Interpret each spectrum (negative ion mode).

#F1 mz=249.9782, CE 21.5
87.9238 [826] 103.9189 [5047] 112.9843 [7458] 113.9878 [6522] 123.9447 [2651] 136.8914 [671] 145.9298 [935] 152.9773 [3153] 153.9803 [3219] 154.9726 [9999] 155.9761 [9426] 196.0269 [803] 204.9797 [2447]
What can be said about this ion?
Reads as inorganic or metal-containing ion. The spectrum may be mixed. RT = 32.7 min

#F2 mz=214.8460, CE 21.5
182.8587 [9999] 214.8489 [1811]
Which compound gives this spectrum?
Reads as inorganic or metal-containing ion. This scan alone may not settle the call. The spectrum may be mixed. RT = 32.7 min

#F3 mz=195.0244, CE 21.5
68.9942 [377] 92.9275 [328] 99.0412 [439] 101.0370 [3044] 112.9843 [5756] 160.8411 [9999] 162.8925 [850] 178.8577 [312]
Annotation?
Reads as inorganic or metal-containing ion. The spectrum may be mixed. RT = 32.7 min

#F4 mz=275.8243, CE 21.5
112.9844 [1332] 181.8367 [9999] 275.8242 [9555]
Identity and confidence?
Reads as inorganic or metal-containing ion. This scan alone may not settle the call. RT = 32.7 min

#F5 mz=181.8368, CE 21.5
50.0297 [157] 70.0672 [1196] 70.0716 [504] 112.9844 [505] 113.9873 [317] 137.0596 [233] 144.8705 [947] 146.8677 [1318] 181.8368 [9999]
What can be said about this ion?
Reads as inorganic or metal-containing ion. RT = 32.7 min

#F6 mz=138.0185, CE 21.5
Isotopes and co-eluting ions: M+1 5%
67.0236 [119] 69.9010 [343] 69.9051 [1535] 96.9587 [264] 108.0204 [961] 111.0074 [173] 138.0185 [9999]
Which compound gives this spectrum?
Reads as inorganic or metal-containing ion. This scan alone may not settle the call. RT = 32.7 min

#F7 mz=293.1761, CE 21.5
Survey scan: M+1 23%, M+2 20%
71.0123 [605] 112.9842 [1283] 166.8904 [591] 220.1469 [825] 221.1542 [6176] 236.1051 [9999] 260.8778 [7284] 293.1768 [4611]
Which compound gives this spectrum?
C17H25O4-; most likely C17H26O4 as [M-H]-. No structure assigned. This scan alone may not settle the call. RT = 32.7 min.
Fragment ions: 293.1768 C17H25O4- (precursor); 236.1051 C13H16O4-•; 221.1542 C14H21O2- loss of C3H4O2

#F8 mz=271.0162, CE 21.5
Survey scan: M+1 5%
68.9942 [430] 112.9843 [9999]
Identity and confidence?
Reads as inorganic or metal-containing ion. This scan alone may not settle the call. RT = 32.7 min

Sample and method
Sample origin: Solanum lycopersicum
Mass spectrometer: Thermo Q Exactive Plus Orbitrap
Preparation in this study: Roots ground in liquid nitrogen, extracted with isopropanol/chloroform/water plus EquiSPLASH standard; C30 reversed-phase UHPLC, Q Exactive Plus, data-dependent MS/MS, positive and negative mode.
Strain: Moneymaker
Treatment: hypoxia (48 h waterlogging)
Material: roots
Extract: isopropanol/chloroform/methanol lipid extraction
Method: C30 reversed phase, negative mode
Data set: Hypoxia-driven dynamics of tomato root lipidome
